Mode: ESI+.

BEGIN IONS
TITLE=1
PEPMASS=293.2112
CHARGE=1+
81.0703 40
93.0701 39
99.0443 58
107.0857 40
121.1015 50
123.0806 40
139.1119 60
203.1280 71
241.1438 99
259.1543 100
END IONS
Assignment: Fragment formulas: 139.1119 C9H15O+, 121.1015 C9H13+, 107.0857 C8H11+, 99.0443 C5H7O2+. Ion formula C18H29O3+; adduct and structure open. Confidence 1.00. Eluted at 2.4 min.

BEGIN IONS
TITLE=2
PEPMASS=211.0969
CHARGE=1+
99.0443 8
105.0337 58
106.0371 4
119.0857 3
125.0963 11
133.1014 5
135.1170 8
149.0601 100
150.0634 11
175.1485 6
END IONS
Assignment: Neutral losses: C3H2O3 to 125.0963. Fragment formulas: 149.0601 C9H9O2+, 105.0337 C7H5O+. [M+H]+ of C11H14O4; a weak lead is 2-(2-Hydroxyethoxy)ethyl benzoate, O=C(OCCOCCO)c1ccccc1 or something close to it. Confidence 0.52. Eluted at 2.9 min.
Possible structures for C11H14O4 [M+H]+ (probability): 2-(2-Hydroxyethoxy)ethyl benzoate, O=C(OCCOCCO)c1ccccc1 0.43 | something else 0.57

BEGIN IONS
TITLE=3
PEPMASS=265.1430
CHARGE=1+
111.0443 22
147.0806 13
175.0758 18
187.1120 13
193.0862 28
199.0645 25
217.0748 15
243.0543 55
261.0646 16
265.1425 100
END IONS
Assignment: Ion formula C15H21O4+; adduct and structure open. This scan alone may not settle the call. Confidence 0.98. Eluted at 1.9 min.

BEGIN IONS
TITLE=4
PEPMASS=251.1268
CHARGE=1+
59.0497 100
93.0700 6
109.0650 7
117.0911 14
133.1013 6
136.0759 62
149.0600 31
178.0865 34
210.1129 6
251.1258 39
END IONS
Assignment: Ion formula C14H19O4+; adduct and structure open. This scan alone may not settle the call. Confidence 0.95. Eluted at 2.2 min.

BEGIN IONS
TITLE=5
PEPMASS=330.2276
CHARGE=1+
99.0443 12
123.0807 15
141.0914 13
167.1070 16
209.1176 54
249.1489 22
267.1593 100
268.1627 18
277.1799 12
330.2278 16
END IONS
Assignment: Main product ions: 267.1593 C15H23O4+, 249.1489 C15H21O3+, 167.1070 C10H15O2+, 123.0807 C8H11O+. Likely formula C17H28O5 ([M+NH4]+, ion C17H32NO5+). Confidence 0.84. Eluted at 2.3 min.
Possible structures for C17H28O5 [M+NH4]+ (probability): Arteether, CCOC1OC2OC3(C)CCC4C(C)CCC(C1C)C24OO3 0.23 | something else 0.77

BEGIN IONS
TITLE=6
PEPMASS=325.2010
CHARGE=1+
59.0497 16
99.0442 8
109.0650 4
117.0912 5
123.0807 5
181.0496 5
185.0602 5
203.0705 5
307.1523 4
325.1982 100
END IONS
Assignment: By mass alone: 59.0497 C3H7O+. Formula candidates: C18H29O5+ (75% of fragment height). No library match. Eluted at 2.4 min.

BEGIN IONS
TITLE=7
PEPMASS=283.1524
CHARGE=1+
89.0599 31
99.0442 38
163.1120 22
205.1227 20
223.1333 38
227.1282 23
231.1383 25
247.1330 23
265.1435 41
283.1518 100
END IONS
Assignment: Neutral losses: H2O to 265.1435. Formula candidates: C15H23O5+ (100% of fragment height). Under C15H23O5+: peaks explained: 265.1435 C15H21O4+, 223.1333 C13H19O3+, 99.0442 C5H7O2+. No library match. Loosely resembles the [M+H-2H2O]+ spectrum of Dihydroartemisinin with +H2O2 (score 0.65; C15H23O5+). Eluted at 2.5 min.

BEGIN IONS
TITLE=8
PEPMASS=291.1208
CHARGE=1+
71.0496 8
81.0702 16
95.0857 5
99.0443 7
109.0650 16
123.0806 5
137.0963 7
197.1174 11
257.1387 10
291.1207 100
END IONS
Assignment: Likely formula C14H20O5 ([M+Na]+, ion C14H20NaO5+). This scan alone may not settle the call. Confidence 0.73. Eluted at 2.3 min.

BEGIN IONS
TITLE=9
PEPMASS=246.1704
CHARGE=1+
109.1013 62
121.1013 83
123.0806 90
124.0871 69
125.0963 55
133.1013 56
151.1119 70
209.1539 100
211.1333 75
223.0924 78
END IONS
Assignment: Neutral losses: H2O + NH3 to 211.1333. Peaks explained: 211.1333 C12H19O3+, 151.1119 C10H15O+, 133.1013 C10H13+, 123.0806 C8H11O+, 121.1013 C9H13+, 109.1013 C8H13+. Likely formula C12H20O4 ([M+NH4]+, ion C12H24NO4+). Confidence 0.78. Eluted at 2.1 min.

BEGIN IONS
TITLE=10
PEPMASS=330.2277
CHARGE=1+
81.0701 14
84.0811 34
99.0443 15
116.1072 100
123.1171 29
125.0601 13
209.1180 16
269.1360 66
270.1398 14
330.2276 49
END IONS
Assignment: Fragments: 125.0601 C7H9O2+, 123.1171 C9H15+, 116.1072 C6H14NO+, 99.0443 C5H7O2+, 84.0811 C5H10N+, 81.0701 C6H9+. Tentative composition C17H32NO5+. Confidence 0.81. Eluted at 1.9 min.

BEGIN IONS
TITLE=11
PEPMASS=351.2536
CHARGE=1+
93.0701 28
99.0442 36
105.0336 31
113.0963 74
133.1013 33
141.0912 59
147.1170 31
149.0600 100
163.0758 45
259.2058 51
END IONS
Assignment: Assigned ions: 259.2058 C18H27O+, 163.0758 C10H11O2+, 149.0600 C9H9O2+, 141.0912 C8H13O2+, 113.0963 C7H13O+, 99.0442 C5H7O2+. Likely formula C21H34O4 ([M+H]+, ion C21H35O4+). Confidence 0.89. Eluted at 3.7 min.

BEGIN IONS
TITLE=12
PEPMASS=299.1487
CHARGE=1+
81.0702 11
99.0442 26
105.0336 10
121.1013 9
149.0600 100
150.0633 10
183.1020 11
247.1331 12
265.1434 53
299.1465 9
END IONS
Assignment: Fragment formulas: 149.0600 C9H9O2+, 99.0442 C5H7O2+. Likely formula C15H22O6 ([M+H]+, ion C15H23O6+). Confidence 0.89. Eluted at 2.6 min.
Possible structures for C15H22O6 [M+H]+ (probability): 2-[2-[2-(2-hydroxyethoxy)ethoxy]ethoxy]ethyl benzoate, O=C(OCCOCCOCCOCCO)c1ccccc1 0.49 | O=C(c1ccccc1)C(O)COCCOCCOCCO 0.04 | something else 0.47

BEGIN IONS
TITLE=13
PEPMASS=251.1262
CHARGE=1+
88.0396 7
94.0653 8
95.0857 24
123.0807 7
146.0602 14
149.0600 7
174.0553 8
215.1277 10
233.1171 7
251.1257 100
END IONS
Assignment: Fragment formulas: 215.1277 C11H19O4+, 149.0600 C9H9O2+, 123.0807 C8H11O+, 95.0857 C7H11+. Likely formula C12H20O4 ([M+Na]+, ion C12H20NaO4+). Confidence 0.87. Eluted at 1.9 min.

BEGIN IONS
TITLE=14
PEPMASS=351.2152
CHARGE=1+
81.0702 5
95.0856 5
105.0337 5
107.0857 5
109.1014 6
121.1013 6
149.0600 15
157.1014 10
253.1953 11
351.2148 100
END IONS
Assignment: Tentative composition C20H31O5+. This scan alone may not settle the call. Confidence 0.79. Eluted at 3.2 min.

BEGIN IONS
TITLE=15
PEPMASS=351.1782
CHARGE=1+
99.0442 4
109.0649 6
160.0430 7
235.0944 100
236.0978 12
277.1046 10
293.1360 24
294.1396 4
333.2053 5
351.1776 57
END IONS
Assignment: Fragment formulas: 293.1360 C14H22NaO5+, 277.1046 C13H18NaO5+, 235.0944 C11H16NaO4+, 109.0649 C7H9O+. Likely formula C17H28O6 ([M+Na]+, ion C17H28NaO6+). Confidence 0.87. Eluted at 2.5 min.

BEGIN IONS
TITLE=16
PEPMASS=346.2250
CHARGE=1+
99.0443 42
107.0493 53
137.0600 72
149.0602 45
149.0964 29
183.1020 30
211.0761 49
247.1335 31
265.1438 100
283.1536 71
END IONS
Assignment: Tentative composition C17H32NO6+. This scan alone may not settle the call. Confidence 0.71. Eluted at 1.9 min.

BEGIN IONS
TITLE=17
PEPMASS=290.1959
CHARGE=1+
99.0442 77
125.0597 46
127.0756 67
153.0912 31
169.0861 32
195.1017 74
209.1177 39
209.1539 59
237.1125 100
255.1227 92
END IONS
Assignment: Likely formula C14H24O5 ([M+NH4]+, ion C14H28NO5+). Confidence 0.81. Eluted at 2.0 min.

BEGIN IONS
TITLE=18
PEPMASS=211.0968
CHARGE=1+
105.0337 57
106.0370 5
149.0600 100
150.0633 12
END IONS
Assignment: [M+H]+ of C11H14O4; a weak lead is 2-(2-Hydroxyethoxy)ethyl benzoate, O=C(OCCOCCO)c1ccccc1 or something close to it. Confidence 0.52. Eluted at 2.5 min.
Possible structures for C11H14O4 [M+H]+ (probability): 2-(2-Hydroxyethoxy)ethyl benzoate, O=C(OCCOCCO)c1ccccc1 0.44 | something else 0.56

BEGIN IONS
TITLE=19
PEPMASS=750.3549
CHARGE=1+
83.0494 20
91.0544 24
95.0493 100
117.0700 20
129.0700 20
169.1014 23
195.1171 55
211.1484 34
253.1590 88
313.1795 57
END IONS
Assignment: Main product ions: 313.1795 C20H25O3+, 253.1590 C18H21O+, 195.1171 C15H15+, 95.0493 C6H7O+. Likely formula C34H52O17 ([M+NH4]+, ion C34H56NO17+). Confidence 0.75. Eluted at 3.5 min.

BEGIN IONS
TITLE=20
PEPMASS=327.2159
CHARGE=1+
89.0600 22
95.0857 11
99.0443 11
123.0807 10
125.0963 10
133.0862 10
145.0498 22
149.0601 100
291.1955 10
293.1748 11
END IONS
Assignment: Neutral losses: 2 H2O to 291.1955. Likely formula C18H30O5 ([M+H]+, ion C18H31O5+). Confidence 0.89. Eluted at 2.8 min.

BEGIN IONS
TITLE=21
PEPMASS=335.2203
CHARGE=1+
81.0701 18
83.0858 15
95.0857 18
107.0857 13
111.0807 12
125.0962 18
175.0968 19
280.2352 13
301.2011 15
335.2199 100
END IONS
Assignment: Assigned ions: 175.0968 C8H15O4+, 95.0857 C7H11+, 81.0701 C6H9+. Tentative composition C18H32NaO4+. Confidence 0.88. Eluted at 3.4 min.

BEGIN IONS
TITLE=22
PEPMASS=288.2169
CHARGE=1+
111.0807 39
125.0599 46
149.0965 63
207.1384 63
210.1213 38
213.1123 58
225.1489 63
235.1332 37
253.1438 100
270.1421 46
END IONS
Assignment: Ion formula C15H30NO4+; adduct and structure open. This scan alone may not settle the call. Confidence 0.95. Eluted at 2.3 min.

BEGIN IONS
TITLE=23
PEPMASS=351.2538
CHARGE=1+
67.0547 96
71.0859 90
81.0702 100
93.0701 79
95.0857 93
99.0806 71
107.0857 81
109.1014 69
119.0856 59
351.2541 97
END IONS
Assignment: Peaks explained: 95.0857 C7H11+, 81.0702 C6H9+, 67.0547 C5H7+. Tentatively the lipid MG 18:3;O (C21H36O5, [M+H-H2O]+). Confidence 0.63. Eluted at 3.5 min.

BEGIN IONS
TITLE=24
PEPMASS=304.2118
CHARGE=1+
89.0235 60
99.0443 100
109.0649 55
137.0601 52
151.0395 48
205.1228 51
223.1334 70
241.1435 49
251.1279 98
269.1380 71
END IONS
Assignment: Tentative composition C15H30NO5+. Another ion of the same compound would help confirm this. Confidence 0.57. Eluted at 1.8 min.

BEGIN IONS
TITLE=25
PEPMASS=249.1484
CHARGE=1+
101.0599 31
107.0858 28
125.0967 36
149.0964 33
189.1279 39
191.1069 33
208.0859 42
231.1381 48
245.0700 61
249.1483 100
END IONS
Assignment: Neutral losses: H2O to 231.1381, C2H4O2 to 189.1279. Ion formula C15H21O3+; adduct and structure open. Confidence 0.95. Eluted at 2.3 min.

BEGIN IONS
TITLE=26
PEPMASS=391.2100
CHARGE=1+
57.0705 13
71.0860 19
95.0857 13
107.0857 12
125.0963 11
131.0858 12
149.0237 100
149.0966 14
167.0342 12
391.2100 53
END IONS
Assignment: Fragments: 149.0966 C10H13O+, 149.0237 C8H5O3+, 95.0857 C7H11+, 71.0860 C5H11+. Tentative composition C20H32NaO6+. Confidence 0.67. Eluted at 3.0 min.

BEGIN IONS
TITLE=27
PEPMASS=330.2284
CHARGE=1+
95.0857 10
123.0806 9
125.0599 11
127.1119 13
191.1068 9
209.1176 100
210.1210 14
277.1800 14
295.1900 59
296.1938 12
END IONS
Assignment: Assigned ions: 295.1900 C17H27O4+, 277.1800 C17H25O3+, 127.1119 C8H15O+. Likely formula C17H28O5 ([M+NH4]+, ion C17H32NO5+). Some main peaks are unassigned, so the spectrum may be mixed. Eluted at 2.8 min.

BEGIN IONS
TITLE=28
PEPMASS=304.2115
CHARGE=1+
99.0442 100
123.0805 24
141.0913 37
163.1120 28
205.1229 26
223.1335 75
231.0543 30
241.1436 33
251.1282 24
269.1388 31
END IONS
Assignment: Tentative composition C15H30NO5+. Another ion of the same compound would help confirm this. Confidence 0.68. Eluted at 2.0 min.

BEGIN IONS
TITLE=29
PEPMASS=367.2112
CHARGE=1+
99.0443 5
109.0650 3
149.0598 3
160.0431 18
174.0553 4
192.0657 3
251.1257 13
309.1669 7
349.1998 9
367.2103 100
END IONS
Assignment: Neutral losses: H2O to 349.1998. Tentative composition C20H31O6+. This scan alone may not settle the call. Eluted at 2.4 min.

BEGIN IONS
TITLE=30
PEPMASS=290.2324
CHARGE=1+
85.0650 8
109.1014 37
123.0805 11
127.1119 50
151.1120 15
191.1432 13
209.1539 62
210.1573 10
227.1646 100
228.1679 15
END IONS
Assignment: Likely formula C15H28O4 ([M+NH4]+, ion C15H32NO4+). Confidence 0.85. Eluted at 2.2 min.

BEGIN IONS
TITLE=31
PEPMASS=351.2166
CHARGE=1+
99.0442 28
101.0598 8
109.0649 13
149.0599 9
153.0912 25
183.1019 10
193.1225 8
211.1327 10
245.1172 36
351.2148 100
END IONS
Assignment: Ion formula C20H31O5+; adduct and structure open. This scan alone may not settle the call. Confidence 0.98. Eluted at 2.6 min.

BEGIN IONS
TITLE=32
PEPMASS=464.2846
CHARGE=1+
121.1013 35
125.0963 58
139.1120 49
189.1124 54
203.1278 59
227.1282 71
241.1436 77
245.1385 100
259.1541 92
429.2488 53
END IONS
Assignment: Neutral losses: H2O + NH3 to 429.2488. Tentative composition C22H42NO9+. Eluted at 3.2 min.

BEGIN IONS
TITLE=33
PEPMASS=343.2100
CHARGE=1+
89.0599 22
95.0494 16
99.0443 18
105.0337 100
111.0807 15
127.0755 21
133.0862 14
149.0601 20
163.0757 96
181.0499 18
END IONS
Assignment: Tentative composition C18H31O6+. This scan alone may not settle the call. Confidence 0.72. Eluted at 2.5 min.

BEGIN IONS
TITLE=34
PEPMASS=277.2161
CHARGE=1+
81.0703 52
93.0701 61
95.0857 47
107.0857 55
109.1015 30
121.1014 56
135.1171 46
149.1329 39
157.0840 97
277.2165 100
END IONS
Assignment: Peaks explained: 121.1014 C9H13+, 93.0701 C7H9+. Ion formula C18H29O2+; adduct and structure open. Confidence 1.00. Eluted at 3.2 min.

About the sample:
Species: Homo sapiens
MS platform: Q Exactive
Run details: extract: ethanol-water (9:1); time: day 2; material: feces; method: C18 reverse phase, positive ESI, Q Exactive
